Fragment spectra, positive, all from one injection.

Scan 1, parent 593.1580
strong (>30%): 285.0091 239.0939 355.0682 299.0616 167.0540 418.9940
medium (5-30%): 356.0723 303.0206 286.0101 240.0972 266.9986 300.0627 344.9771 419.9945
Reads as siloxane background ion. Confidence 0.95. Eluted at 10.0 min.

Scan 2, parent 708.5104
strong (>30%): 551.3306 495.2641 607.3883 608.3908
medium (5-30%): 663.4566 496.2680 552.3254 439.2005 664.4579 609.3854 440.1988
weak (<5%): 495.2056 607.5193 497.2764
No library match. Tentative formulas, best first: C44H71NO4P+ (score 0.14, explains 63%). Eluted at 10.3 min.

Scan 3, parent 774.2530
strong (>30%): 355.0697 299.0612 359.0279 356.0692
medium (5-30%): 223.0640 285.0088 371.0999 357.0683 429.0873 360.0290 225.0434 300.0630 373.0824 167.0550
Reads as siloxane background ion. Confidence 0.95. Eluted at 10.3 min.

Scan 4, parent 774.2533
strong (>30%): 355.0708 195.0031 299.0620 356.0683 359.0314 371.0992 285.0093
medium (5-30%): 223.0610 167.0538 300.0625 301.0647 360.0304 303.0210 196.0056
Reads as siloxane background ion. A better scan would help confirm this. Confidence 0.93. Eluted at 10.3 min.

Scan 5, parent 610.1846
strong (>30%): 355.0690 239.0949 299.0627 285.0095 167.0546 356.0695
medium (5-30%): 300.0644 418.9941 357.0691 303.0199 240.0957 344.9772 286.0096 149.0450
Reads as siloxane background ion. Confidence 0.95. Eluted at 10.6 min.

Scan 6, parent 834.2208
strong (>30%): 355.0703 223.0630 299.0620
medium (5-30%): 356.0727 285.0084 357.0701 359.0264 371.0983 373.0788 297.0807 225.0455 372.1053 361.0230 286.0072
Reads as siloxane background ion. Confidence 0.95. Eluted at 10.3 min.

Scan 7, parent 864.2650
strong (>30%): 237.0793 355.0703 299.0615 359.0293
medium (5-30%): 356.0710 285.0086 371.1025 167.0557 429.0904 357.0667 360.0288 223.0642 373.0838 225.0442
Reads as siloxane background ion. Confidence 0.95. Eluted at 10.3 min.

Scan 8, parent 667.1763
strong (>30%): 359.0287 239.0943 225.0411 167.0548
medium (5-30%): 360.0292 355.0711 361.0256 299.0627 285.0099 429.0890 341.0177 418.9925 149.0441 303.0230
Reads as siloxane background ion. Confidence 0.95. Eluted at 10.6 min.

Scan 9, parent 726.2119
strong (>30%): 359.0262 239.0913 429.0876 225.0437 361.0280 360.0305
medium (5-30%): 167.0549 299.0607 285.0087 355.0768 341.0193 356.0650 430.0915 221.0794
Reads as siloxane background ion. Confidence 0.95. Eluted at 10.7 min.

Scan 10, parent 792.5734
strong (>30%): 575.5023 [C37H67O4+] 198.9736 576.5034
medium (5-30%): 199.9766 313.2723 [C19H37O3+] 577.5098 337.2831 239.2321 513.2535 303.0280 573.4970 216.9869 429.0922 167.0586
Tentative composition C42H83NO10P+. Class: Glycerophospholipids. Confidence 0.75. Eluted at 10.1 min.

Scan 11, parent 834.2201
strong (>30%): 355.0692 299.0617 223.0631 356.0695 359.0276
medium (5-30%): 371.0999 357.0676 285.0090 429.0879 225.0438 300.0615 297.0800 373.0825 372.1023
Reads as siloxane background ion. Confidence 0.95. Eluted at 10.2 min.

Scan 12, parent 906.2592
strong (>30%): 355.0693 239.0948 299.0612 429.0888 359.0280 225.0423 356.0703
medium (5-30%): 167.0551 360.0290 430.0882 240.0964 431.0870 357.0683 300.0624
Reads as siloxane background ion. Confidence 0.95. Eluted at 9.9 min.

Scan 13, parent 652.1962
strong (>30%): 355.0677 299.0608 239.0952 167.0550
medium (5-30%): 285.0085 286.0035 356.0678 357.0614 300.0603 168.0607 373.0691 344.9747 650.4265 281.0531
Reads as siloxane background ion. Confidence 0.95. Eluted at 10.1 min.

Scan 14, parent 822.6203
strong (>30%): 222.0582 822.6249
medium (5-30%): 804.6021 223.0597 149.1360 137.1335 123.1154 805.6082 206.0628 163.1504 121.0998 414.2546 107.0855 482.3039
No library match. No confident formula. By mass alone: 107.0855 C8H11+. Eluted at 10.1 min.

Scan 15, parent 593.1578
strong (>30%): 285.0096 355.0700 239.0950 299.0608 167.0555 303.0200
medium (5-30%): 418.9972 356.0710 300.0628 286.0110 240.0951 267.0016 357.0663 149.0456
Reads as siloxane background ion. Confidence 0.95. Eluted at 10.1 min.

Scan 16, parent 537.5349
strong (>30%): 282.2787 [C18H36NO+]
medium (5-30%): 283.2845 281.2983 299.3055 [C18H39N2O+]
Tentatively N-[2-(hexadecanoylamino)ethyl]hexadecanamide, CCCCCCCCCCCCCCCC(=O)NCCNC(=O)CCCCCCCCCCCCCCC or a related isomer (C34H68N2O2, [M+H]+). Class: Fatty Acyls. A better scan would help confirm this. Confidence 0.68. Eluted at 10.4 min.
Possible structures for C34H68N2O2 [M+H]+ (probability): N-[2-(hexadecanoylamino)ethyl]hexadecanamide, CCCCCCCCCCCCCCCC(=O)NCCNC(=O)CCCCCCCCCCCCCCC, p=0.68; 2-hexyl-N-[2-(2-hexyldecanoylamino)ethyl]decanamide, CCCCCCCCC(CCCCCC)C(=O)NCCNC(=O)C(CCCCCC)CCCCCCCC, p=0.04; not listed, p=0.28

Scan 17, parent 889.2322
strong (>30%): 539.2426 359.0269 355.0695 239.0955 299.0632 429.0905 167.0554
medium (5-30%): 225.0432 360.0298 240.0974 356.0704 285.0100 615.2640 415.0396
Reads as siloxane background ion. Confidence 0.95. Eluted at 9.9 min.

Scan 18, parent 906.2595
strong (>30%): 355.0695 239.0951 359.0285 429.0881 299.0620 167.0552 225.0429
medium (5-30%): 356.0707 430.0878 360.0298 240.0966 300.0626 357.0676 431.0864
Reads as siloxane background ion. Confidence 0.95. Eluted at 9.9 min.

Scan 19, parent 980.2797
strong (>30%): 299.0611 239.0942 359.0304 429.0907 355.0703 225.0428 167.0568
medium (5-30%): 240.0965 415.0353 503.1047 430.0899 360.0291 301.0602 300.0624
Reads as siloxane background ion. Confidence 0.95. Eluted at 10.4 min.

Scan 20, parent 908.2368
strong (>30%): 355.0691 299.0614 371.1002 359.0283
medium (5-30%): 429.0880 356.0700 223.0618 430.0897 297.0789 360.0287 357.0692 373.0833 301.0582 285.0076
Reads as siloxane background ion. Confidence 0.95. Eluted at 10.9 min.

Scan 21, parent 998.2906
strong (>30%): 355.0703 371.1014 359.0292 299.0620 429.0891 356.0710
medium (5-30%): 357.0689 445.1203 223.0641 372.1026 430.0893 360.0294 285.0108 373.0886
Reads as siloxane background ion. Confidence 0.95. Eluted at 10.4 min.

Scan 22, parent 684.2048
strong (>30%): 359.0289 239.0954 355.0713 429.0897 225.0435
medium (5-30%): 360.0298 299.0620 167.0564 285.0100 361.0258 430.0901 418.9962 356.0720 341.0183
Reads as siloxane background ion. Confidence 0.95. Eluted at 10.6 min.

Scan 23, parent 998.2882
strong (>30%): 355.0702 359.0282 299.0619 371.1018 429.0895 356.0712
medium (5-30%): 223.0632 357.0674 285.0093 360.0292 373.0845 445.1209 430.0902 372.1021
Reads as siloxane background ion. Confidence 0.95. Eluted at 10.4 min.

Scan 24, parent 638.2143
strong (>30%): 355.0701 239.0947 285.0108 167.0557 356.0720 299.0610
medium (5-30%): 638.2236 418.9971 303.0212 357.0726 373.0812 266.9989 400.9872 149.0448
Reads as siloxane background ion. A better scan would help confirm this. Confidence 0.93. Eluted at 10.0 min.

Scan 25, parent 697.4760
strong (>30%): 577.5172 [C35H70NaO4+] 599.5005 [C37H68NaO4+ (H3PO4 lost)] 120.9645
medium (5-30%): 578.5215 597.4863 575.5068 598.4910 600.4979 695.4634 239.2403 596.4769 601.5121 415.2202 [C19H37NaO6P+] 176.9959
C37H71NaO8P+; most likely C37H71O8P as [M+Na]+. No structure assigned. Class: Glycerophospholipids. Confidence 0.94. Eluted at 10.5 min.

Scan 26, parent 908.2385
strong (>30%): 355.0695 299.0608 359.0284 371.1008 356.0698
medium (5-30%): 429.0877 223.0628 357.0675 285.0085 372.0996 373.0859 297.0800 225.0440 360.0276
Reads as siloxane background ion. Confidence 0.95. Eluted at 10.9 min.

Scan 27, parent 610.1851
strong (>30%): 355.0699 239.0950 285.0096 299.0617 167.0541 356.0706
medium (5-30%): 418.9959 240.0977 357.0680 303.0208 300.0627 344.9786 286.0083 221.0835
Reads as siloxane background ion. Confidence 0.95. Eluted at 10.6 min.

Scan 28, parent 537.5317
strong (>30%): 282.2783 [C18H36NO+]
medium (5-30%): 283.2831 299.3051 [C18H39N2O+] 281.2924
weak (<5%): 310.3062 167.0557 318.8127
Tentatively N-[2-(hexadecanoylamino)ethyl]hexadecanamide, CCCCCCCCCCCCCCCC(=O)NCCNC(=O)CCCCCCCCCCCCCCC or a related isomer (C34H68N2O2, [M+H]+). A better scan would help confirm this. Confidence 0.50. Eluted at 10.4 min.
Possible structures for C34H68N2O2 [M+H]+ (probability): N-[2-(hexadecanoylamino)ethyl]hexadecanamide, CCCCCCCCCCCCCCCC(=O)NCCNC(=O)CCCCCCCCCCCCCCC, p=0.50; 2-hexyl-N-[2-(2-hexyldecanoylamino)ethyl]decanamide, CCCCCCCCC(CCCCCC)C(=O)NCCNC(=O)C(CCCCCC)CCCCCCCC, p=0.03; not listed, p=0.47

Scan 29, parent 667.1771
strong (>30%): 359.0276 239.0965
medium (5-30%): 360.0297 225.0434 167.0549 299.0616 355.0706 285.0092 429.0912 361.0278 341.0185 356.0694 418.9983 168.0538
Reads as siloxane background ion. Confidence 0.95. Eluted at 10.7 min.

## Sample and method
MS platform: maXis
Run details: method: C18 reversed phase LC, maXis Q-TOF, ESI positive; run type: blank
Title: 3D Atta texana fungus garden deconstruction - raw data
Keywords: Atta texana, Fungus-growing Atta texana
Accession: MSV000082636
